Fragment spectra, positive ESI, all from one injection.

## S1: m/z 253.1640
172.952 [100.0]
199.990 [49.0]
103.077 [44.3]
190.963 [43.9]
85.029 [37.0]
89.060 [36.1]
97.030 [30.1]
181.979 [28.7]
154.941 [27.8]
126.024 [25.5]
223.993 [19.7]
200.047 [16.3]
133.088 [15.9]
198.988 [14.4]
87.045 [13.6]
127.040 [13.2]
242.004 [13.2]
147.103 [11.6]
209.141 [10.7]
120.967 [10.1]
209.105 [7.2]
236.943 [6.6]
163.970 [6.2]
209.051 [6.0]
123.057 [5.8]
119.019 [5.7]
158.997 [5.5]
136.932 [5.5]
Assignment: The ion is C11H25O6+. This scan alone may not settle the call. Some main peaks are unassigned, so the spectrum may be mixed. Retention 0.3 min.

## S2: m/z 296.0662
130.159 [100.0]
104.107 [30.7] (C5H14NO+ choline)
132.102 [23.0] (C6H14NO2+)
212.852 [11.6]
296.066 [11.5] (C8H20KNO6P+ (precursor))
131.163 [10.8]
236.992 [9.6] (C5H11KO6P+ (piece *CCOP(=O)([O-])OCC(O)CO))
198.876 [9.5]
112.896 [8.5]
196.878 [6.0]
86.097 [5.3] (C5H12N+)
222.988 [4.2]
176.894 [4.1]
Assignment: [M+K]+ of C8H20NO6P, probably Glycero-3-phosphocholine, C[N+](C)(C)CCOP(=O)([O-])OCC(O)CO. Confidence 0.73. Retention 0.3 min.
Chance of each structure for C8H20NO6P [M+K]+: Glycero-3-phosphocholine, C[N+](C)(C)CCOP(=O)([O-])OCC(O)CO 73%; beta-glycerylphosphocholine, C[N+](C)(C)CCOP(=O)([O-])OC(CO)CO 5%; something else 22%

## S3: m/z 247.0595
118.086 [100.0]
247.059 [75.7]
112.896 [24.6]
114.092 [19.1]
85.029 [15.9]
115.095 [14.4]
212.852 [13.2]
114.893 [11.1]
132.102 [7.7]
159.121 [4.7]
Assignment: Low-mass fragments fit 118.086 C5H12NO2+, 85.029 C4H5O2+. Retention 0.3 min.

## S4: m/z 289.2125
158.117 [100.0] (C8H16NO2+)
114.092 [45.6] (C6H12NO+)
289.212 [42.5] (C14H29N2O4+ (precursor))
161.092 [30.7] (C6H13N2O3+)
215.102 [13.0]
159.121 [8.6]
84.045 [6.4] (C4H6NO+)
172.953 [6.2]
199.990 [5.3]
174.112 [5.3] (C8H16NO3+)
130.050 [4.3] (C5H8NO3+)
115.095 [4.0]
85.029 [4.0] (C4H5O2+)
Assignment: Likely formula C14H28N2O4 ([M+H]+, ion C14H29N2O4+). Confidence 0.78. Retention 0.4 min.

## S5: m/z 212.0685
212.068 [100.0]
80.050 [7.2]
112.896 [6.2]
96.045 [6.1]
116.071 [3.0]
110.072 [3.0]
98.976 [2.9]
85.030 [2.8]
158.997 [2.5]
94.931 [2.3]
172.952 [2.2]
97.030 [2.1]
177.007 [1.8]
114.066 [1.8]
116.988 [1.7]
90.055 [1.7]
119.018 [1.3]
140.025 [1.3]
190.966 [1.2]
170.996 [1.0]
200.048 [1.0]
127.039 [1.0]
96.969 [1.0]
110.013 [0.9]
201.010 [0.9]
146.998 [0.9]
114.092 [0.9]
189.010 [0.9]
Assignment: Ion formula probably C8H15KNO3+. This ion alone may not settle the call. Retention 0.3 min.

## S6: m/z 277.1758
277.176 [100.0] (C12H25N2O5+ (precursor))
174.112 [57.2] (C8H16NO3+)
100.076 [40.4] (C5H10NO+)
130.086 [39.7] (C6H12NO2+)
254.956 [24.4]
180.904 [20.5]
236.941 [14.8]
252.918 [13.0]
172.952 [12.4]
112.076 [10.9] (C6H10NO+)
270.928 [9.1]
98.985 [8.1]
197.987 [6.9]
84.081 [6.5] (C5H10N+)
215.994 [5.7]
175.116 [5.6]
132.104 [5.0]
114.093 [4.6]
255.021 [4.4]
85.029 [4.4] (C4H5O2+)
190.963 [4.2]
84.045 [4.1] (C4H6NO+)
245.041 [4.1]
104.107 [4.1] (C5H14NO+)
154.941 [3.6]
158.922 [3.5]
254.926 [3.4]
255.952 [3.3]
Assignment: Ion formula probably C12H25N2O5+. This ion alone may not settle the call. Confidence 0.75. Retention 0.4 min.

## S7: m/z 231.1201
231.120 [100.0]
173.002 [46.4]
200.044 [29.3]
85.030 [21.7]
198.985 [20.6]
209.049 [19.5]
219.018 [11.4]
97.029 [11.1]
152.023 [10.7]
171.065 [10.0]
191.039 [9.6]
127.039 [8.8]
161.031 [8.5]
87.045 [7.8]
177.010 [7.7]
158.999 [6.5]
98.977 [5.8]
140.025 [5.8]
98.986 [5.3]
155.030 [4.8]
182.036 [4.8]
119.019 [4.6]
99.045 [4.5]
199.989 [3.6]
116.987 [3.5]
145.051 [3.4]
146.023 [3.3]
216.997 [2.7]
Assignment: Ion formula probably C9H20NaO5+. This scan alone may not settle the call. Some main peaks are unassigned, so the spectrum may be mixed. Retention 0.3 min.

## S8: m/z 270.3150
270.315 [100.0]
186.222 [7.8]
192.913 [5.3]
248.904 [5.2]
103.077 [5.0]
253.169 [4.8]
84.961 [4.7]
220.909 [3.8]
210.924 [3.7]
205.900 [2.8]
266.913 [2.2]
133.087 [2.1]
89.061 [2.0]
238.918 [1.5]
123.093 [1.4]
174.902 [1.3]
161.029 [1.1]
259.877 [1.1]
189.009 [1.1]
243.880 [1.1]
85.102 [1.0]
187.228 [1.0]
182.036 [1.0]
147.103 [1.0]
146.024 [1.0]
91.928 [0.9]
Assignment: Ion formula probably C18H40N+. Retention 0.3 min.

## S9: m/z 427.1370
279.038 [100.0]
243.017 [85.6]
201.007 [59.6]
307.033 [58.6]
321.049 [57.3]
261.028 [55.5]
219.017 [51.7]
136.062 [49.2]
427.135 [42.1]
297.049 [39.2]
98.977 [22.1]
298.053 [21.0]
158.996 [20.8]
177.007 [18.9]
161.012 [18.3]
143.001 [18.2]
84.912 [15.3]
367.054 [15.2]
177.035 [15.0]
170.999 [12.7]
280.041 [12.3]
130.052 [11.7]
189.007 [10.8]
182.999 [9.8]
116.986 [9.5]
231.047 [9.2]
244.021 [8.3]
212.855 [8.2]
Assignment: Ion formula probably C18H28KO9+. This ion alone may not settle the call. Some main peaks are unassigned, so the spectrum may be mixed. Retention 0.3 min.

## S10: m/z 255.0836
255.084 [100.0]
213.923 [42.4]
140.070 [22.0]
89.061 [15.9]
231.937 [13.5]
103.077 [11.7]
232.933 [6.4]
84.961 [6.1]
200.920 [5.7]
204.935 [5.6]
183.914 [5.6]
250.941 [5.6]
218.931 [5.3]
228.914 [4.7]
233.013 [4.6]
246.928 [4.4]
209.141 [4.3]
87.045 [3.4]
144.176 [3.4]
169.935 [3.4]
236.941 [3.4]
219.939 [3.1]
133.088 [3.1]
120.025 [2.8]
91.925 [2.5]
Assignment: Ion formula probably C10H16NaO6+. This ion alone may not settle the call. Retention 0.3 min.

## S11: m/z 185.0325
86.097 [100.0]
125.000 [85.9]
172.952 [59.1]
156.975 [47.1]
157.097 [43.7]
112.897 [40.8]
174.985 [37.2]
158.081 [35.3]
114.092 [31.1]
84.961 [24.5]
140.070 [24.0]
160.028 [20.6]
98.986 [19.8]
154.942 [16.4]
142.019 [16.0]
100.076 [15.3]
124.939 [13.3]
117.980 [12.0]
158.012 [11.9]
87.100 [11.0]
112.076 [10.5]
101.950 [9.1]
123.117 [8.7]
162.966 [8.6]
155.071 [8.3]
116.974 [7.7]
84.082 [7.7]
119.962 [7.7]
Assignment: Unassigned. Retention 0.3 min.

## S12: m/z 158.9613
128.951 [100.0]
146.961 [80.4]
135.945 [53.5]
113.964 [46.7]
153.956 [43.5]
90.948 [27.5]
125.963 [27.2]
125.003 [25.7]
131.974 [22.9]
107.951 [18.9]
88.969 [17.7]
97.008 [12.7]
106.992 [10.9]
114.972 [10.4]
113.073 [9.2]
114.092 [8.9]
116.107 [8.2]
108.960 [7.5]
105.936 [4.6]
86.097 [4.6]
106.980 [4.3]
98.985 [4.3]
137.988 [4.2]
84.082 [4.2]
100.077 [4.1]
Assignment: Reads as inorganic or metal-containing ion. Confidence 0.80. Retention 0.3 min.

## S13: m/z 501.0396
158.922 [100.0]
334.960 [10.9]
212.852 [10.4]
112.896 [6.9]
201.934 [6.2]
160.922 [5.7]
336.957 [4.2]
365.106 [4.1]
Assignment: Reads as inorganic or metal-containing ion. Confidence 0.80. Retention 0.3 min.

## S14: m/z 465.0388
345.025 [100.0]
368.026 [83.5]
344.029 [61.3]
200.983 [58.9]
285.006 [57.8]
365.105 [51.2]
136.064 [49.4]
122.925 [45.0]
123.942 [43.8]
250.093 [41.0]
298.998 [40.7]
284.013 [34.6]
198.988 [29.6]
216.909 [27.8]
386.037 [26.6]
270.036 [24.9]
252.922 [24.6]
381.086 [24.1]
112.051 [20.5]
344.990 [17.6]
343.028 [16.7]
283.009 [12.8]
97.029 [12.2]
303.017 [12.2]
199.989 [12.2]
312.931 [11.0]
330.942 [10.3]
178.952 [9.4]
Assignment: Low-mass fragments fit 97.029 C5H5O2+. Retention 0.4 min.

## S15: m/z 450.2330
155.070 [100.0]
433.207 [88.9] (C20H33O10+ (loss of NH3))
434.210 [26.9]
173.083 [18.9] (C11H11NO+•)
217.107 [18.6] (C10H17O5+)
126.022 [14.0]
389.180 [10.8] (C18H29O9+ (loss of C2H7NO))
156.074 [10.6]
111.046 [10.5]
85.029 [8.0] (C4H5O2+)
435.222 [4.6]
277.004 [4.3]
129.056 [4.2]
Assignment: [M+NH4]+ of C20H32O10, probably 1,4,7,14,17,20-hexaoxacyclohexacosane-8,13,21,26-tetrone, O=C1CCCCC(=O)OCCOCCOC(=O)CCCCC(=O)OCCOCCO1. Confidence 0.73. Retention 0.3 min.
Chance of each structure for C20H32O10 [M+NH4]+: 1,4,7,14,17,20-hexaoxacyclohexacosane-8,13,21,26-tetrone, O=C1CCCCC(=O)OCCOCCOC(=O)CCCCC(=O)OCCOCCO1 73%; something else 27%

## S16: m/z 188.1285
188.128 [100.0] (C9H18NO3+ (precursor))
100.076 [28.1] (C5H10NO+ (loss of C4H8O2))
184.012 [16.2]
114.092 [14.7] (C6H12NO+ (loss of C3H6O2))
171.055 [6.9]
84.081 [4.6] (C5H10N+)
171.149 [4.1]
145.076 [3.8]
166.001 [3.5]
86.097 [3.4] (C5H12N+)
126.091 [2.9] (C7H12NO+ (loss of C2H6O2))
160.097 [2.9] (C7H14NO3+ (loss of C2H4))
130.086 [2.7] (C6H12NO2+ (loss of C3H6O))
115.100 [2.6]
114.893 [2.2]
172.952 [2.2]
165.007 [2.2]
84.960 [2.0]
185.014 [1.9]
101.079 [1.8]
112.896 [1.7]
144.113 [1.4]
130.159 [1.2]
117.103 [1.2]
85.029 [1.2] (C4H5O2+)
Assignment: Ion formula probably C9H18NO3+. Confidence 0.76. Retention 0.4 min.

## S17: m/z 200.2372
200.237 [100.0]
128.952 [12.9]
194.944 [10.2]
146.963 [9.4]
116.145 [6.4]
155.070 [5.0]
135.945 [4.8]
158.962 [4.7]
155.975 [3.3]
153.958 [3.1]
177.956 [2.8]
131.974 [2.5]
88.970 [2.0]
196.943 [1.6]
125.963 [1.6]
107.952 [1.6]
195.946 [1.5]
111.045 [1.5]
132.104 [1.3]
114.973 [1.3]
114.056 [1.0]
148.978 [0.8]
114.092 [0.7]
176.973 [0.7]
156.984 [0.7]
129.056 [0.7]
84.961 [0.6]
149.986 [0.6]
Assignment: Ion formula probably C13H30N+. This scan alone may not settle the call. Retention 0.3 min.

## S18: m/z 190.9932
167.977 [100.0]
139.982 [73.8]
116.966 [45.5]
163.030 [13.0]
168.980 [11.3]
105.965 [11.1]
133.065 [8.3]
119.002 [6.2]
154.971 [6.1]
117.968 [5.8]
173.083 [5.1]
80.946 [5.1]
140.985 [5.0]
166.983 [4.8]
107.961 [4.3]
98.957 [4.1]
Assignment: Reads as inorganic or metal-containing ion. Confidence 0.80. Retention 0.2 min.

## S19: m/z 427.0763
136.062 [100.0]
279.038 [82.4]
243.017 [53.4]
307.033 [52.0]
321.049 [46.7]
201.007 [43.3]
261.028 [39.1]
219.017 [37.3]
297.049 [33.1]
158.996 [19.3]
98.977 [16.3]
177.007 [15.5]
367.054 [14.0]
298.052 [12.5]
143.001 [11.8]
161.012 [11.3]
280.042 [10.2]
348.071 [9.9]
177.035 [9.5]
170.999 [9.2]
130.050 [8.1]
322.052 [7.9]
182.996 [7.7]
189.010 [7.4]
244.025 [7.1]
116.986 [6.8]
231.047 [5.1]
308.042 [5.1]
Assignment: Mass differences fit C2H4O2 to 367.054. Low-mass fragments fit 130.050 C5H8NO3+. Retention 0.4 min.

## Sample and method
Organism: Homo sapiens
Acquired on: Q Exactive
Study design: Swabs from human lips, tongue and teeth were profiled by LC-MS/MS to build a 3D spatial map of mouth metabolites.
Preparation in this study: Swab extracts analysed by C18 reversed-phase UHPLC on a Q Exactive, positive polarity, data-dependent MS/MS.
Method: C18 RP-UHPLC, Q Exactive, positive mode
Material: mouth swab
Study: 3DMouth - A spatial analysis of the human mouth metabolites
Keywords: Human, Swab, Mouth, Teeth
MassIVE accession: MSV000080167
